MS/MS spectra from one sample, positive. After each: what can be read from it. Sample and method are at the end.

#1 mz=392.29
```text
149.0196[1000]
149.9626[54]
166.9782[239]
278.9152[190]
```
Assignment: Likely siloxane background ion. A better scan would help confirm this. Retention 0.2 min.

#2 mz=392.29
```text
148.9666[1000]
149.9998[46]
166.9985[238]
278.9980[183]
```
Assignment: Likely siloxane background ion. A better scan would help confirm this. Retention 0.2 min.

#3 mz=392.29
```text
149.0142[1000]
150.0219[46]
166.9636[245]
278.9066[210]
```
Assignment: Likely siloxane background ion. A better scan would help confirm this. Retention 0.2 min.

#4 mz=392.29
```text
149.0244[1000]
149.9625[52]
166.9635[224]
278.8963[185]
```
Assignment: Likely siloxane background ion. A better scan would help confirm this. Retention 0.3 min.

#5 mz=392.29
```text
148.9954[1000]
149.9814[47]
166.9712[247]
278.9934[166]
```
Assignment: Likely siloxane background ion. A better scan would help confirm this. Retention 0.4 min.

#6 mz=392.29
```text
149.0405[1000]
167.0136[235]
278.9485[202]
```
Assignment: Likely siloxane background ion. A better scan would help confirm this. Retention 0.4 min.

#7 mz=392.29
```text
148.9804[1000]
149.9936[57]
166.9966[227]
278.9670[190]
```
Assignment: Likely siloxane background ion. A better scan would help confirm this. Retention 0.5 min.

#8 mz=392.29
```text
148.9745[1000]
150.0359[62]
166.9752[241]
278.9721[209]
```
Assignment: Likely siloxane background ion. A better scan would help confirm this. Retention 0.6 min.

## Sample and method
Organism or sample type: Thalassiosira pseudonana
Acquired on: Thermo Scientific LTQ FT Ultra
Preparation in this study: Extracts reconstituted in 90:10 water:acetonitrile; reverse-phase Synergi Fusion-RP column; LTQ FT Ultra, ESI positive, m/z 100-1000.
Method: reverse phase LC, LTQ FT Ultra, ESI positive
Extract: 90:10 water:acetonitrile
Study: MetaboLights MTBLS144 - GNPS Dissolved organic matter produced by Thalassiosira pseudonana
